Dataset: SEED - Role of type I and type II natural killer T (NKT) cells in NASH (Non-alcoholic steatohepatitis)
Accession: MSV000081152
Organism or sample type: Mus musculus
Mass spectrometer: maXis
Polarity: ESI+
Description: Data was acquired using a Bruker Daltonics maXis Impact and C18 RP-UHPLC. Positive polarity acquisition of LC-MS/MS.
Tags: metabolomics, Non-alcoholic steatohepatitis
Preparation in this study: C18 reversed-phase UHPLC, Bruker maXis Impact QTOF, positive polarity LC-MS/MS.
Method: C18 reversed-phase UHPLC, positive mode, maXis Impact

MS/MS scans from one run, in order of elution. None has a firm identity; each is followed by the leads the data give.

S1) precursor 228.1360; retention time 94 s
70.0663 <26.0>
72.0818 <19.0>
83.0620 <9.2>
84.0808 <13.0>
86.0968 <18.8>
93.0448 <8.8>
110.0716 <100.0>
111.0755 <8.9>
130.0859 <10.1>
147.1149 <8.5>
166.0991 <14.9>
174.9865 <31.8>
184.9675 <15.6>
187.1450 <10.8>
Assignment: Fragments with one fitting formula: 86.0968 C5H12N+, 84.0808 C5H10N+, 83.0620 C4H7N2+, 72.0818 C4H10N+, 70.0663 C4H8N+. Often a marker: 86.0968 (leucine or isoleucine immonium), 70.0663 (proline immonium); isomers are possible. Formula: undetermined. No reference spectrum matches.

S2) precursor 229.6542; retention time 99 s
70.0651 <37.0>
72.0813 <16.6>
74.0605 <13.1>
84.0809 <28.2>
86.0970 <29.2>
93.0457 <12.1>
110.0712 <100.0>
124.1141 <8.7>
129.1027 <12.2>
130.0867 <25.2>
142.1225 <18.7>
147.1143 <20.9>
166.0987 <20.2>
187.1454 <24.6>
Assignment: Formula: undetermined. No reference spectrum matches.

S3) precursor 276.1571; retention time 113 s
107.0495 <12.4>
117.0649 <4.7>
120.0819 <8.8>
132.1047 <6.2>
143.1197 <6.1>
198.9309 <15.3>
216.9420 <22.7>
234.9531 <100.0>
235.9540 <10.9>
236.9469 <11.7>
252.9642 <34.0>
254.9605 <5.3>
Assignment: Fragments with one fitting formula: 143.1197 C7H15N2O+, 120.0819 C8H10N+. Formula: undetermined. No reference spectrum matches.

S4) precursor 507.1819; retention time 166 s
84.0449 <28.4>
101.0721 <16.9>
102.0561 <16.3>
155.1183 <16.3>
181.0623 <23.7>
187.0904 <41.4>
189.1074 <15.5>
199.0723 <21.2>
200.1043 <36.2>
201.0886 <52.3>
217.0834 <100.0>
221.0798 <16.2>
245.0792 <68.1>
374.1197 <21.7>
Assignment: Fragments with one fitting formula: 102.0561 C4H8NO2+, 101.0721 C4H9N2O+, 84.0449 C4H6NO+. Often a marker: 84.0449 (glutamate or glutamine fragment); isomers are possible. Formula: undetermined. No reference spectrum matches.

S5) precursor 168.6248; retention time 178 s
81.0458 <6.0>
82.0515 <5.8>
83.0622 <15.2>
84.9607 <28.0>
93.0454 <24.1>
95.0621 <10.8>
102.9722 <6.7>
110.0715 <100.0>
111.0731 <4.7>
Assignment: Formula: undetermined. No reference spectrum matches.

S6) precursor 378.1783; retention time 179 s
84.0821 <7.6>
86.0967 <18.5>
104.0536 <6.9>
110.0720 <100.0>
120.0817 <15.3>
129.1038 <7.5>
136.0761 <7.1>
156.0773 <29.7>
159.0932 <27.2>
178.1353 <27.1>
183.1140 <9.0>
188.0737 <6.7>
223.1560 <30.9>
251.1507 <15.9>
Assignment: Fragments with one fitting formula: 129.1038 C6H13N2O+, 120.0817 C8H10N+, 86.0967 C5H12N+, 84.0821 C5H10N+. Often a marker: 120.0817 (phenylalanine immonium), 86.0967 (leucine or isoleucine immonium); isomers are possible. Formula: undetermined. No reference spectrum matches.

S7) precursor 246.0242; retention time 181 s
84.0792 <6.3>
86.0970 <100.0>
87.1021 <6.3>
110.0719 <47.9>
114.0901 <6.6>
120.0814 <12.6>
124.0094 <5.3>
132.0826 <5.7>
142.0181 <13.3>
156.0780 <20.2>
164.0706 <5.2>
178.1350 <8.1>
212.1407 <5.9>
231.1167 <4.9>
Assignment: Formula: undetermined. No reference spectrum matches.

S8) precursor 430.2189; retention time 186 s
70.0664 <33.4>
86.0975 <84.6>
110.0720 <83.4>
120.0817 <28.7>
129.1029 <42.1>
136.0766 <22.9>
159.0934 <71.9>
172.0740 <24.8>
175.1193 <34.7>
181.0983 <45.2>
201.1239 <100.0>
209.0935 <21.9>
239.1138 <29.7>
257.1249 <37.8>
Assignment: Fragments with one fitting formula: 120.0817 C8H10N+, 86.0975 C5H12N+, 70.0664 C4H8N+. Often a marker: 120.0817 (phenylalanine immonium), 86.0975 (leucine or isoleucine immonium), 70.0664 (proline immonium); isomers are possible. Formula: undetermined. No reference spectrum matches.

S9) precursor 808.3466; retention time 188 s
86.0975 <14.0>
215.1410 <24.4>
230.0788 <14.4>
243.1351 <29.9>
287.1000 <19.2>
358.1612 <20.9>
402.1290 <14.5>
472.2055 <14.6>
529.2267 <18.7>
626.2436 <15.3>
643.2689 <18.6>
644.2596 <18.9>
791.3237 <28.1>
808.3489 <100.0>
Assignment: Neutral losses: NH3 to 791.3237. Fragments with one fitting formula: 86.0975 C5H12N+. Often a marker: 86.0975 (leucine or isoleucine immonium); isomers are possible. Formula: undetermined. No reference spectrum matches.

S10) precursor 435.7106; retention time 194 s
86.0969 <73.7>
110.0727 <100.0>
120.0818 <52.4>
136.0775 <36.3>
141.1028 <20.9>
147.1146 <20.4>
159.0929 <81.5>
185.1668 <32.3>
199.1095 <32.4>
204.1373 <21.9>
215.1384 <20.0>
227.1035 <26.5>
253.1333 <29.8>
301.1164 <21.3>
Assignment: Fragments with one fitting formula: 136.0775 C8H10NO+, 120.0818 C8H10N+, 86.0969 C5H12N+. Often a marker: 136.0775 (tyrosine immonium), 120.0818 (phenylalanine immonium), 86.0969 (leucine or isoleucine immonium); isomers are possible. Formula: undetermined. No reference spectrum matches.

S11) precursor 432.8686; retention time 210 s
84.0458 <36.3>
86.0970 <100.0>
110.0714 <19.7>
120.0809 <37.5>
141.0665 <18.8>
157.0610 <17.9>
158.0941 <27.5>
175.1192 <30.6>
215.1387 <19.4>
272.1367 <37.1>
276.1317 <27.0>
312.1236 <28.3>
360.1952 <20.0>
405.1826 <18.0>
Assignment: Fragments with one fitting formula: 86.0970 C5H12N+, 84.0458 C4H6NO+. Often a marker: 86.0970 (leucine or isoleucine immonium), 84.0458 (glutamate or glutamine fragment); isomers are possible. Formula: undetermined. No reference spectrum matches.

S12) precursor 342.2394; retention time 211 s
70.0654 <39.2> "C4H8N+"
72.0804 <14.1> "C4H10N+"
86.0970 <100.0> "C5H12N+"
110.0728 <23.6> "C5H8N3+"
120.0816 <27.9> "C8H10N+"
134.0965 <8.4> "C9H12N+"
147.1152 <11.4>
173.1307 <12.5> "C8H17N2O2+"
183.1505 <30.3> "C10H19N2O+"
185.1667 <55.9> "C10H21N2O+"
199.1834 <10.2>
201.1254 <11.5> "C9H17N2O3+"
229.1567 <62.4> "C11H21N2O3+"
245.1884 <10.0> "C12H25N2O3+ loss of C5H7NO"
Assignment: Likely formula C17H31N3O4 ([M+H]+, ion C17H32N3O4+). This scan alone may not settle the call.

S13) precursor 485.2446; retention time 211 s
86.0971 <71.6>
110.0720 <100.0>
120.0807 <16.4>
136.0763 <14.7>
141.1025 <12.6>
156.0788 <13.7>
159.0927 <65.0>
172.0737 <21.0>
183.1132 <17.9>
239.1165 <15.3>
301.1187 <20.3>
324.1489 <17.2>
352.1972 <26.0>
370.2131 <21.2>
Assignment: Fragments with one fitting formula: 86.0971 C5H12N+. Often a marker: 86.0971 (leucine or isoleucine immonium); isomers are possible. Formula: undetermined. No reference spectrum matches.

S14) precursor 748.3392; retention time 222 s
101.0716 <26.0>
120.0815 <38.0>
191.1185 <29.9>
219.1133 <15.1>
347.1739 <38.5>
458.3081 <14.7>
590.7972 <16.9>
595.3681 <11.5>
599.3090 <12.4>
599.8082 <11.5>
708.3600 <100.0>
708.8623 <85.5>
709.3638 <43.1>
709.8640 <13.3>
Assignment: Fragments with one fitting formula: 120.0815 C8H10N+, 101.0716 C4H9N2O+. Often a marker: 120.0815 (phenylalanine immonium); isomers are possible. Formula: undetermined. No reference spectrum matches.

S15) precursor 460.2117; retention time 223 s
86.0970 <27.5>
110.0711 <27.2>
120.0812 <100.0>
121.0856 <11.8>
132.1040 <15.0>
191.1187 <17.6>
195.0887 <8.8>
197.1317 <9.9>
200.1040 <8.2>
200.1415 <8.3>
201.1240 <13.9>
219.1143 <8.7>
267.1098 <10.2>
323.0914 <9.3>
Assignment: Fragments with one fitting formula: 132.1040 C6H14NO2+, 120.0812 C8H10N+, 86.0970 C5H12N+. Often a marker: 120.0812 (phenylalanine immonium), 86.0970 (leucine or isoleucine immonium); isomers are possible. Formula: undetermined. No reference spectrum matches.

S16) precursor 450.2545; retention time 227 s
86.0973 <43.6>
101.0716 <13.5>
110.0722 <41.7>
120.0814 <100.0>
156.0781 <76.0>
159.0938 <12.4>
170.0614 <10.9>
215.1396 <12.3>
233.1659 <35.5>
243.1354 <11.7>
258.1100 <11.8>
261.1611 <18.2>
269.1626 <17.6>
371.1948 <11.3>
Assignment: Fragments with one fitting formula: 120.0814 C8H10N+, 101.0716 C4H9N2O+, 86.0973 C5H12N+. Often a marker: 120.0814 (phenylalanine immonium), 86.0973 (leucine or isoleucine immonium); isomers are possible. Formula: undetermined. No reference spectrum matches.

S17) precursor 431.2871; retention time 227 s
72.0816 <9.1> "C4H10N+"
86.0967 <17.4> "C5H12N+"
120.0812 <6.6> "C8H10N+"
132.1021 <4.3> "C6H14NO2+"
159.0920 <4.0> "C10H11N2+"
173.1296 <100.0> "C8H17N2O2+"
174.1326 <8.0>
185.1664 <4.7> "C10H21N2O+"
199.1817 <3.7>
201.1246 <42.1> "C9H17N2O3+"
202.1270 <3.3>
228.0655 <5.7>
231.1701 <11.4> "C11H23N2O3+"
273.1242 <10.1> "C12H19NO6+•"
Assignment: Likely formula C20H38N4O6 ([M+H]+, ion C20H39N4O6+).

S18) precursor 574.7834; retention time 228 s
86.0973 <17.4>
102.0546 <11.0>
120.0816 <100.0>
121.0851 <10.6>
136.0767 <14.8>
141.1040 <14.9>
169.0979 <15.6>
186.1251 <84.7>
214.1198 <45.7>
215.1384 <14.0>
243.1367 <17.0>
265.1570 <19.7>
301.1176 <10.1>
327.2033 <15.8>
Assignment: Fragments with one fitting formula: 141.1040 C7H13N2O+, 120.0816 C8H10N+, 102.0546 C4H8NO2+, 86.0973 C5H12N+. Often a marker: 120.0816 (phenylalanine immonium), 86.0973 (leucine or isoleucine immonium); isomers are possible. Formula: undetermined. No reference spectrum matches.

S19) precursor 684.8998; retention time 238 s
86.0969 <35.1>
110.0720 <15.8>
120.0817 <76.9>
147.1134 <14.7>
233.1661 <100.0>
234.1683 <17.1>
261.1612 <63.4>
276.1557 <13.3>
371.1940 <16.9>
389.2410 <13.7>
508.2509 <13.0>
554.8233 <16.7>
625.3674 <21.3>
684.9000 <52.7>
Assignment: Fragments with one fitting formula: 147.1134 C6H15N2O2+, 120.0817 C8H10N+, 86.0969 C5H12N+. Often a marker: 120.0817 (phenylalanine immonium), 86.0969 (leucine or isoleucine immonium); isomers are possible. Formula: undetermined. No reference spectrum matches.

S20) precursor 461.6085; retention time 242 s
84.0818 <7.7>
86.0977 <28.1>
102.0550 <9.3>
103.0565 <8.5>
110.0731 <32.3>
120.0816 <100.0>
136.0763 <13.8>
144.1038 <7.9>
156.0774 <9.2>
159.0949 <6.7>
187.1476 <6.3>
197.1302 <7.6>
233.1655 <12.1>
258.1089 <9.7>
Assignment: Fragments with one fitting formula: 144.1038 C7H14NO2+, 120.0816 C8H10N+, 102.0550 C4H8NO2+, 86.0977 C5H12N+, 84.0818 C5H10N+. Often a marker: 120.0816 (phenylalanine immonium), 86.0977 (leucine or isoleucine immonium); isomers are possible. Formula: undetermined. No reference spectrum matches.

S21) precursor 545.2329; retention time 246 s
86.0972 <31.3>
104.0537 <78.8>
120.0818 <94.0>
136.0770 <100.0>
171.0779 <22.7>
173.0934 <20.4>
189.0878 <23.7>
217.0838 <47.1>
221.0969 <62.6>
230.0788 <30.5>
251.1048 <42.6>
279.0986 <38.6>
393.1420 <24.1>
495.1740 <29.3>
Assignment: Fragments with one fitting formula: 120.0818 C8H10N+, 86.0972 C5H12N+. Often a marker: 120.0818 (phenylalanine immonium), 86.0972 (leucine or isoleucine immonium); isomers are possible. Formula: undetermined. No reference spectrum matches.

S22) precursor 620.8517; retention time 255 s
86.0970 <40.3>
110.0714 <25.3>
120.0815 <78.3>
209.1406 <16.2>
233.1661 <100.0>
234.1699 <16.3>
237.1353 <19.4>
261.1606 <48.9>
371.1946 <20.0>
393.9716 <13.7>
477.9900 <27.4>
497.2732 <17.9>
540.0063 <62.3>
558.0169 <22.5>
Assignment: Fragments with one fitting formula: 120.0815 C8H10N+, 86.0970 C5H12N+. Often a marker: 120.0815 (phenylalanine immonium), 86.0970 (leucine or isoleucine immonium); isomers are possible. Formula: undetermined. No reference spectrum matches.

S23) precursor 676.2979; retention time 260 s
86.0961 <8.5> "C5H12N+"
101.0717 <10.0> "C4H9N2O+"
110.0729 <10.9> "C5H8N3+"
120.0807 <27.4> "C8H10N+"
136.0771 <100.0> "C8H10NO+"
137.0791 <12.4>
159.0929 <9.6> "C10H11N2+"
173.0567 <8.3> "C6H9N2O4+"
187.1475 <7.9>
215.1395 <8.1> "C10H19N2O3+"
239.1035 <59.0> "C11H15N2O4+"
302.0982 <13.5>
347.1758 <10.1>
431.1919 <13.2>
Assignment: Tentative composition C35H42N5O9+. This scan alone may not settle the call.

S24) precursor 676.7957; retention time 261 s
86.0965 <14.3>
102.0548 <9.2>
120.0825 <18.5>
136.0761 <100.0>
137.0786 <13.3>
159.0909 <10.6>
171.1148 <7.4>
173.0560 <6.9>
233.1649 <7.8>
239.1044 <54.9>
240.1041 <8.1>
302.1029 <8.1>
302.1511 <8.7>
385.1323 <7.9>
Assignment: Fragments with one fitting formula: 173.0560 C6H9N2O4+, 120.0825 C8H10N+, 102.0548 C4H8NO2+, 86.0965 C5H12N+. Often a marker: 120.0825 (phenylalanine immonium); isomers are possible. Formula: undetermined. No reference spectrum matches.

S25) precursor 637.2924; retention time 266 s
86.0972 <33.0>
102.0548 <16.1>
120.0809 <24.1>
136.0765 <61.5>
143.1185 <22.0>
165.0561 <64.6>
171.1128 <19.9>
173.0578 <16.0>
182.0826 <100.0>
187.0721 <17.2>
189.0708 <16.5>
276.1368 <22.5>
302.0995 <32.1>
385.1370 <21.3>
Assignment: Fragments with one fitting formula: 102.0548 C4H8NO2+, 86.0972 C5H12N+. Often a marker: 86.0972 (leucine or isoleucine immonium); isomers are possible. Formula: undetermined. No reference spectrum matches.

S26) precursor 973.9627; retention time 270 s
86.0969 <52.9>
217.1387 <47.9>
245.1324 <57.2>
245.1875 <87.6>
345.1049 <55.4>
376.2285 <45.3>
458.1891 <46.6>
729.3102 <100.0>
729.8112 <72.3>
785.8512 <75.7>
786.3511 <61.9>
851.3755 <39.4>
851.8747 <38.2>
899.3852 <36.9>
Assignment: Fragments with one fitting formula: 86.0969 C5H12N+. Often a marker: 86.0969 (leucine or isoleucine immonium); isomers are possible. Formula: undetermined. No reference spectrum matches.

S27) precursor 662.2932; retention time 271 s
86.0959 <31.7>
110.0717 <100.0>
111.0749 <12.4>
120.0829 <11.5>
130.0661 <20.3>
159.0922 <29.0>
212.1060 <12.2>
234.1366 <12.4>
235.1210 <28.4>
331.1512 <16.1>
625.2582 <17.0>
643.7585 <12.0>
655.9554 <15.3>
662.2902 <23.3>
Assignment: Fragments with one fitting formula: 130.0661 C9H8N+, 86.0959 C5H12N+. Often a marker: 130.0661 (indole methylene), 86.0959 (leucine or isoleucine immonium); isomers are possible. Formula: undetermined. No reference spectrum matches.

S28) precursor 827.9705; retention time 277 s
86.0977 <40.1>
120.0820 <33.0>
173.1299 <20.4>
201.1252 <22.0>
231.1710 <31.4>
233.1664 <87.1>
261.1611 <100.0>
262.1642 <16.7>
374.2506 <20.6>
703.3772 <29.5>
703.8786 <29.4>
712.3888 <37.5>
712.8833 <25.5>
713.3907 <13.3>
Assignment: Fragments with one fitting formula: 120.0820 C8H10N+, 86.0977 C5H12N+. Often a marker: 120.0820 (phenylalanine immonium), 86.0977 (leucine or isoleucine immonium); isomers are possible. Formula: undetermined. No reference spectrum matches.

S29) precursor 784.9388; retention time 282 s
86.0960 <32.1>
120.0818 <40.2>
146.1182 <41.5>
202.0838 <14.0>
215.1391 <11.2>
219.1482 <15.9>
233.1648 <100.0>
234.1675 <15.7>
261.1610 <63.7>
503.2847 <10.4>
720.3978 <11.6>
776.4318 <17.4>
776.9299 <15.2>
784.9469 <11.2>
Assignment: Fragments with one fitting formula: 120.0818 C8H10N+, 86.0960 C5H12N+. Often a marker: 120.0818 (phenylalanine immonium), 86.0960 (leucine or isoleucine immonium); isomers are possible. Formula: undetermined. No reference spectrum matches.
